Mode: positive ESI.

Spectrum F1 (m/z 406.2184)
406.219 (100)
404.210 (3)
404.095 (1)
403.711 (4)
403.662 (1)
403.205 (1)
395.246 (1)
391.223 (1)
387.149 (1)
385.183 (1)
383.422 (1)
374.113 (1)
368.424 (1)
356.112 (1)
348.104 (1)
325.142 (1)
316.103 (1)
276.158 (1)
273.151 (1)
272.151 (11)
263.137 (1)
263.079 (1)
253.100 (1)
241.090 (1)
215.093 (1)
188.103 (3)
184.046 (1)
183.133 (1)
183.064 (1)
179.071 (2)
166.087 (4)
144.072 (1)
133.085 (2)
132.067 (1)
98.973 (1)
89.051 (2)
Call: Best ion formula, uncertain: C22H32NO6+. This ion alone may not settle the call. Estimated probability 0.60. Retention time: 2.8 min.
Annotated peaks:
406.219 C22H32NO6+ precursor
325.142 C20H21O4+ loss of C2H11NO2
276.158 C16H22NO3+ loss of C6H10O3
272.151 C13H22NO5+ loss of C9H10O
183.064 C9H11O4+
179.071 C10H11O3+

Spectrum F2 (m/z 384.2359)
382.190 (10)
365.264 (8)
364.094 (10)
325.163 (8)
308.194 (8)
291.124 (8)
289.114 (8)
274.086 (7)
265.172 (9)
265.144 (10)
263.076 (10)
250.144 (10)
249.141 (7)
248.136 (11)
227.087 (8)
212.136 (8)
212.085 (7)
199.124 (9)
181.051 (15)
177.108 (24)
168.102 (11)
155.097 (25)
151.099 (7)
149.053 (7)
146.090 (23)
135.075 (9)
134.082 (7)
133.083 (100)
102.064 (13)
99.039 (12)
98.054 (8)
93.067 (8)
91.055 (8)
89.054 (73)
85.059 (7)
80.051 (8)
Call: Composition C18H35NNaO6+; not identified further. This ion alone may not settle the call. Some main peaks are unassigned, so the spectrum may be mixed. Retention time: 2.8 min.

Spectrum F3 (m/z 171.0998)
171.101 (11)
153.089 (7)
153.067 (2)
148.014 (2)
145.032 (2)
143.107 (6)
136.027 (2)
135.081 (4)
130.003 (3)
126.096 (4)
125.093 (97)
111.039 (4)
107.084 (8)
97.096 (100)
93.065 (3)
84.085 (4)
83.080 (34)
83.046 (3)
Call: Composition C9H15O3+; not identified further. This scan alone may not settle the call. Some main peaks are unassigned, so the spectrum may be mixed. Retention time: 2.8 min.

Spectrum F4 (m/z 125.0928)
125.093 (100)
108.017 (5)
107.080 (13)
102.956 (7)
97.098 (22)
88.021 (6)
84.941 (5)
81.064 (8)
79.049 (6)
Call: Best ion formula, uncertain: C6H14NaO+. This scan alone may not settle the call. Retention time: 2.8 min.

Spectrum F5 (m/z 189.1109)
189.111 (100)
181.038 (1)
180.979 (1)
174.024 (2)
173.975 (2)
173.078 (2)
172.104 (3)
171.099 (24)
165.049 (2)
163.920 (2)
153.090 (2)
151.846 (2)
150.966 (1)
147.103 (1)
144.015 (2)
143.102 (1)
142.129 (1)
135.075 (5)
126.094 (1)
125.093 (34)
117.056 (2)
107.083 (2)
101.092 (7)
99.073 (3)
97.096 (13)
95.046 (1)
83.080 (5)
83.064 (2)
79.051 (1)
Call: Tentatively Azelaic acid, O=C(O)CCCCCCCC(=O)O (C9H16O4, [M+H]+). Retention time: 2.8 min.

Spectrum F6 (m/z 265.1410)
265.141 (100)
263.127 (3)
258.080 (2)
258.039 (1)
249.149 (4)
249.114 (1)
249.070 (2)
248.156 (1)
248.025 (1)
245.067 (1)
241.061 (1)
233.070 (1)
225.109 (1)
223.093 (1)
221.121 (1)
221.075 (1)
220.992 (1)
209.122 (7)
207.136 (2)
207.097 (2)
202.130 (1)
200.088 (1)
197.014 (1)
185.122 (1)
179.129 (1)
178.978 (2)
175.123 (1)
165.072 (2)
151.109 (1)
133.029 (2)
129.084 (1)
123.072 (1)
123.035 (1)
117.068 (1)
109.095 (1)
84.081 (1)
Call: Precursor loses C3H6 to 223.093. Low-mass fragments fit 84.081 C5H10N+. Retention time: 2.8 min.

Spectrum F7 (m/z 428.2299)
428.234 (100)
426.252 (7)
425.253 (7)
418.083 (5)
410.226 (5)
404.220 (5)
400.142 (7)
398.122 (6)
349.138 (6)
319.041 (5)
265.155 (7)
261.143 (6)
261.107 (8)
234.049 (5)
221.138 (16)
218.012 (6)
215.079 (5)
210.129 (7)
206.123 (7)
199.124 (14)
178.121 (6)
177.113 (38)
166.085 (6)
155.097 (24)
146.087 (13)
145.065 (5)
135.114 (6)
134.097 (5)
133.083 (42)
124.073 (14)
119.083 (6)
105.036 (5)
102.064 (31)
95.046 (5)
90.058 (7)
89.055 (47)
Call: Low-mass fragments fit 134.097 C9H12N+, 102.064 C3H8N3O+. Retention time: 2.8 min.

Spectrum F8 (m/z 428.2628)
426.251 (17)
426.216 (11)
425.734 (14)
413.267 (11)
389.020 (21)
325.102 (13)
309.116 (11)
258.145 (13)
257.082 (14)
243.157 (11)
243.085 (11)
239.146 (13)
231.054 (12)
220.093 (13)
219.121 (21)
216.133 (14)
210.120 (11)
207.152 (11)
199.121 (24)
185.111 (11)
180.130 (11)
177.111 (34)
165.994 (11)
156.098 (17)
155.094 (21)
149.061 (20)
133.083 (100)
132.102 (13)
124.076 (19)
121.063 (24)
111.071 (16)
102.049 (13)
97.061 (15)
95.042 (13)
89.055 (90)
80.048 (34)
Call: Best ion formula, uncertain: C22H38NO7+. The call may need more than this one scan. Retention time: 2.8 min.

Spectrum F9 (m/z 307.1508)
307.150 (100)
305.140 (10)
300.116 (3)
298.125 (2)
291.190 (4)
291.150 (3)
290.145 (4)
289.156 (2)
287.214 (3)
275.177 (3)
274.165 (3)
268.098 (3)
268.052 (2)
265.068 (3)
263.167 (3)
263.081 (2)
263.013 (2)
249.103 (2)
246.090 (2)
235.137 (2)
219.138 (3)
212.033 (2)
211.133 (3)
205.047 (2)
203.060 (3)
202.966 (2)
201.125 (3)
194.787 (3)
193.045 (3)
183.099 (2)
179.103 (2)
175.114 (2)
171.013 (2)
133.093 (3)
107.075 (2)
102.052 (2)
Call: Best ion formula, uncertain: C15H24NaO5+. This scan alone may not settle the call. Retention time: 2.8 min.

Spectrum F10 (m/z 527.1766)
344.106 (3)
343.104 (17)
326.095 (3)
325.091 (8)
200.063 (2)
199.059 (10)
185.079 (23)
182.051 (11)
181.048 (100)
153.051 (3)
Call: Tentatively COc1cc(C(=O)OCC2OC(Oc3cc(OC)c(OC)c(OC)c3)C(O)C(O)C2O)cc(OC)c1O or a related isomer (C24H30O13, [M+H]+). Class: Tannins. Estimated probability 0.53. Retention time: 2.9 min.
Annotated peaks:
343.104 C15H19O9+ loss of C9H12O4
325.091 C15H17O8+
199.059 C9H11O5+
185.079 C9H13O4+
181.048 C9H9O4+
Possible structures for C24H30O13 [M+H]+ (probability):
COc1cc(C(=O)OCC2OC(Oc3cc(OC)c(OC)c(OC)c3)C(O)C(O)C2O)cc(OC)c1O: 12%
COc1cc(OC)c(OC2OC(COC(=O)c3cc(OC)c(O)c(OC)c3)C(O)C(O)C2O)c(OC)c1 (in silico): 4%
other: 84%

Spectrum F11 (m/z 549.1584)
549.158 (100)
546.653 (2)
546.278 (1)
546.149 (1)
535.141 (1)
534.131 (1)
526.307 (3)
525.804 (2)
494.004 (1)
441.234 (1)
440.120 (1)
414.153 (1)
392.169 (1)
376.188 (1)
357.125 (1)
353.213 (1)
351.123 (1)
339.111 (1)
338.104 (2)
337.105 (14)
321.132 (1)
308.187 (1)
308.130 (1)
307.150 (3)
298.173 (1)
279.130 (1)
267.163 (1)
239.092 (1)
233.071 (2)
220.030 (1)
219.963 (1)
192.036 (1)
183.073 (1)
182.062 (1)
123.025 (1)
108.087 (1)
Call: C24H30NaO13+; most likely C24H30O13 as [M+Na]+. No structure assigned. This ion alone may not settle the call. Estimated probability 0.82. Retention time: 2.9 min.
Annotated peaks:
549.158 C24H30NaO13+ precursor
535.141 C23H28NaO13+ loss of CH2
239.092 C12H15O5+

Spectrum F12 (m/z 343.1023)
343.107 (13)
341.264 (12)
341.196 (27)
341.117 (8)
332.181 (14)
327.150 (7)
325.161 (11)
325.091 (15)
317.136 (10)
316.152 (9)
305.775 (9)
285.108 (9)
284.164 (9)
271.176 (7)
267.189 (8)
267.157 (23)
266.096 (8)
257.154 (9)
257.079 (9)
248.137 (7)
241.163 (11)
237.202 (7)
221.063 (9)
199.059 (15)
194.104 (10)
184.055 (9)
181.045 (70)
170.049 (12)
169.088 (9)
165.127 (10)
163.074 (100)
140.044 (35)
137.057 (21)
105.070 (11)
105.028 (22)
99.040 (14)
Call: Best ion formula, uncertain: C15H19O9+. This scan alone may not settle the call. Some main peaks are unassigned, so the spectrum may be mixed. Retention time: 2.9 min.

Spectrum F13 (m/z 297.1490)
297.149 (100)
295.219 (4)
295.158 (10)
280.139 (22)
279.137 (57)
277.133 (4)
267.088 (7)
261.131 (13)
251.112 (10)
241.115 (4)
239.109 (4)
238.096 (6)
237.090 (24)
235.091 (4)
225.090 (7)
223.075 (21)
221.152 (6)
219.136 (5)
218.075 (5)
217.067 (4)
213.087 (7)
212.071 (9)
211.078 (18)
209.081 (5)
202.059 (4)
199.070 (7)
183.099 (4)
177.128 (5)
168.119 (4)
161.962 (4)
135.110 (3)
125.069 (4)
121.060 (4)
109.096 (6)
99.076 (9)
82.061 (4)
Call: Best ion formula, uncertain: C19H21O3+. Retention time: 2.9 min.

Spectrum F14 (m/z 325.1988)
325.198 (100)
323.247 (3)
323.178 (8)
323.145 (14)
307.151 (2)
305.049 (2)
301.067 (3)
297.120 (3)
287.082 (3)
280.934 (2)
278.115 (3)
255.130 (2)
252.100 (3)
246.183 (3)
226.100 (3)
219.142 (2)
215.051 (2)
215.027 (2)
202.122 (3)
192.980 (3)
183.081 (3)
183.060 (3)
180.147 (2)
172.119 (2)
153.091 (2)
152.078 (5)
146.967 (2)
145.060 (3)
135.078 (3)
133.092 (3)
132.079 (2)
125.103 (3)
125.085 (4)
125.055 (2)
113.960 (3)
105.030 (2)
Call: Best ion formula, uncertain: C16H30NaO5+. This scan alone may not settle the call. Retention time: 2.9 min.

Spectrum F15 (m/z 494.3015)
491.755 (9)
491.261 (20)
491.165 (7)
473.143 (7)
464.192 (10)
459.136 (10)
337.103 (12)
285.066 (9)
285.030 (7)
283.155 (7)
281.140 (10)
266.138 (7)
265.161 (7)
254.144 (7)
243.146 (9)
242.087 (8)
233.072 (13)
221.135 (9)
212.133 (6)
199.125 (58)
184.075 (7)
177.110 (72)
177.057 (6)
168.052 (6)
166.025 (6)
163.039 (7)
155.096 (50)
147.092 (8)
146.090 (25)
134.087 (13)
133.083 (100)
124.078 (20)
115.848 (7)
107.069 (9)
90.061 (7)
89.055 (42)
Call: Low-mass fragments fit 146.090 C5H12N3O2+, 107.069 C4H11O3+. Retention time: 2.9 min.

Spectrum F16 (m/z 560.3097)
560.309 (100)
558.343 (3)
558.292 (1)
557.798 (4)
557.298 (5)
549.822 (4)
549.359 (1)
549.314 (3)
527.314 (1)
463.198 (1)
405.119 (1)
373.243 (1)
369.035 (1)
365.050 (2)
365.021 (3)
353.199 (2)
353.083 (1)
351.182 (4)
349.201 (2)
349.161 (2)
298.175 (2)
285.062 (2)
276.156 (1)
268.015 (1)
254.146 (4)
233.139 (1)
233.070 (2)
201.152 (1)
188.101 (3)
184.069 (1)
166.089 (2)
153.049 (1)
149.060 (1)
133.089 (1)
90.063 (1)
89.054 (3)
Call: Best ion formula, uncertain: C27H46NO11+. This scan alone may not settle the call. Retention time: 3.0 min.

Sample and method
Sample origin: Homo sapiens
MS platform: maXis
Sample metadata: clinical group: healthy; material: skin
Project: DrugMetabolism
Keywords: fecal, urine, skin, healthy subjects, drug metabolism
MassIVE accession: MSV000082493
